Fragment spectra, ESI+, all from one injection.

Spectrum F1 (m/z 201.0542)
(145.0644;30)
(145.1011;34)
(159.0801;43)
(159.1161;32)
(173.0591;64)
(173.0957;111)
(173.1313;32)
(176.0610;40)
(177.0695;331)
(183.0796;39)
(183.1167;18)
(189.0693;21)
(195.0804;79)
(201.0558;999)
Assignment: Precursor loses CO to 173.0591. Formula: undetermined. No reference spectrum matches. It comes off at 315 s.

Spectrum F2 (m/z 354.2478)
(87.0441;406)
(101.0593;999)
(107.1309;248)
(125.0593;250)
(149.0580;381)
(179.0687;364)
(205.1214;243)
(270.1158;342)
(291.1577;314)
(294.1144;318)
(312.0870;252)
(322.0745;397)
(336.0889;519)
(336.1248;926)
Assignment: Small ions: 125.0593 C7H9O2+, 101.0593 C5H9O2+, 87.0441 C4H7O2+. Formula: undetermined. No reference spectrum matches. It comes off at 372 s.

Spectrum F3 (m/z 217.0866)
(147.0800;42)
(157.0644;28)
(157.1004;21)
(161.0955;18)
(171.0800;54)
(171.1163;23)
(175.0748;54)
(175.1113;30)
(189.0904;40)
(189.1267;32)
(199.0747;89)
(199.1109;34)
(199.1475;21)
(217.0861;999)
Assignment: Precursor loses H2O to 199.0747, CO to 189.0904, C2H2O to 175.0748, CH2O2 to 171.0800. Small ions: 157.1004 C12H13+. Formula: undetermined. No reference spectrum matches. It comes off at 377 s.

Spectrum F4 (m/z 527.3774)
(59.0464;117)
(59.0494;861) "C3H7O+"
(101.0590;131) "C5H9O2+"
(103.0748;999) "C5H11O2+"
(115.0745;132) "C6H11O2+"
(117.0903;310) "C6H13O2+"
(123.0408;111)
(156.1003;113)
(161.1160;154) "C8H17O3+"
(195.0986;124)
(209.0767;106)
(223.0940;106)
(408.2491;96)
(509.3002;146)
Assignment: Tentative composition C26H55O10+. It comes off at 434 s.
Candidates for C26H54O10 [M+H]+, with the chance of each: CCOCC(O)COC(C)COC(C)COC(C)COC(C)COC(C)COC(C)COC(C)CO (31%) | none of these (69%)

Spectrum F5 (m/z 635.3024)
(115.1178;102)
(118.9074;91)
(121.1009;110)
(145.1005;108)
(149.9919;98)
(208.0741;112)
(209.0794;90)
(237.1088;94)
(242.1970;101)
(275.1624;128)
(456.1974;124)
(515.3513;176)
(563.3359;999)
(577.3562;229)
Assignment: Small ions: 145.1005 C11H13+, 121.1009 C9H13+. Formula: undetermined. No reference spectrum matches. It comes off at 477 s.

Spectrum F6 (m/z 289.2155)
(107.0850;55) "C8H11+"
(135.1159;75) "C10H15+"
(147.1167;67) "C11H15+"
(159.1165;60) "C12H15+"
(187.1480;58) "C14H19+"
(205.1219;58) "C13H17O2+ (C6H12 lost)"
(229.1579;67) "C16H21O+ (C3H8O lost)"
(233.1521;60) "C15H21O2+ (C4H8 lost)"
(243.1751;124)
(243.2100;494) "C18H27+ (CH2O2 lost)"
(271.1318;74)
(271.1684;226)
(271.2050;119) "C19H27O+ (H2O lost)"
(289.2144;999) "C19H29O2+ (precursor)"
Assignment: Tentative composition C19H29O2+. It comes off at 493 s.

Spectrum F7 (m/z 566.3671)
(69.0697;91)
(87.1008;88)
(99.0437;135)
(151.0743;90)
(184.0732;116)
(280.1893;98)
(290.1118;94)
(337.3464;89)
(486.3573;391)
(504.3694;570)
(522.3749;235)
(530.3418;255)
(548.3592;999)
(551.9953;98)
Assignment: Small ions: 99.0437 C5H7O2+, 69.0697 C5H9+. Formula: undetermined. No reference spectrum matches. It comes off at 516 s.

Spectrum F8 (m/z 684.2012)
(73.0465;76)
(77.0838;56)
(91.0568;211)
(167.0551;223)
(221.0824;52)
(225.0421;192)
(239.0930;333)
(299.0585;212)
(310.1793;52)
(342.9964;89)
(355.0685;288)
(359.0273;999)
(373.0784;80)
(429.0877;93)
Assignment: Likely siloxane background ion. It comes off at 721 s.

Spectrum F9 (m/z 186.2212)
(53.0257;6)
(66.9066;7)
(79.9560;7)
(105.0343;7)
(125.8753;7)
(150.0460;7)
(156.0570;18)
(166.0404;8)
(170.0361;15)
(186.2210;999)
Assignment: Tentative composition C12H28N+. It comes off at 897 s.

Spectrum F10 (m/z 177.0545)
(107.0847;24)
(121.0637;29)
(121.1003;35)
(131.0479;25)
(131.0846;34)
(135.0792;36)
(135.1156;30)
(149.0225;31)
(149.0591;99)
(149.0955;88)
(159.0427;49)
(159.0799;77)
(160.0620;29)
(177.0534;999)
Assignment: Precursor loses H2O to 159.0427, CO to 149.0591, C2H4 to 149.0225, CH2O2 to 131.0479. Small ions: 149.0225 C8H5O3+. Formula: undetermined. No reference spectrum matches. It comes off at 928 s.

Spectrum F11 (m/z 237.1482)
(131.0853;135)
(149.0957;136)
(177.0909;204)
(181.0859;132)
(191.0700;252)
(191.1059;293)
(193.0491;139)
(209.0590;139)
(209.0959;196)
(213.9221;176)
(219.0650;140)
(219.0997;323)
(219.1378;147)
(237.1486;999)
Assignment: Tentative composition C14H21O3+. It comes off at 946 s.

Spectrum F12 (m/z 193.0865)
(133.0652;60) "C9H9O+ (C2H4O2 lost)"
(133.1008;62)
(137.0596;62) "C8H9O2+ (C3H4O lost)"
(147.0435;113) "C9H7O2+ (C2H6O lost)"
(147.0801;146) "C10H11O+ (CH2O2 lost)"
(147.1163;117)
(149.0227;257) "C8H5O3+ (C3H8 lost)"
(151.0748;100) "C9H11O2+ (C2H2O lost)"
(165.0552;85)
(165.0903;130) "C10H13O2+ (CO lost)"
(175.0385;200)
(175.0748;97) "C11H11O2+ (H2O lost)"
(175.1117;79)
(193.0862;999) "C11H13O3+ (precursor)"
Assignment: Tentative composition C11H13O3+. It comes off at 955 s.

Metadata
Source given for the study: environmental samples
MS platform: LTQ Orbitrap Elite
Preparation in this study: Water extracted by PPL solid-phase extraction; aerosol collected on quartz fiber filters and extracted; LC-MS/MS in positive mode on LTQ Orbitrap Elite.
Study design: Coastal water and aerosol were sampled near a polluted river mouth and a reference pier to test whether coastal water pollution transfers to the air in sea spray aerosol. Non-targeted LC-MS/MS profiled dissolved organic matter in water and aerosol extracts from several sites.
Material: aerosol
Setting: coastal air
Method: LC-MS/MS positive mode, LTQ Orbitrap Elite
Latitude and longitude as deposited: 32.58 N, 117.13 W
Site: Imperial Beach
Study: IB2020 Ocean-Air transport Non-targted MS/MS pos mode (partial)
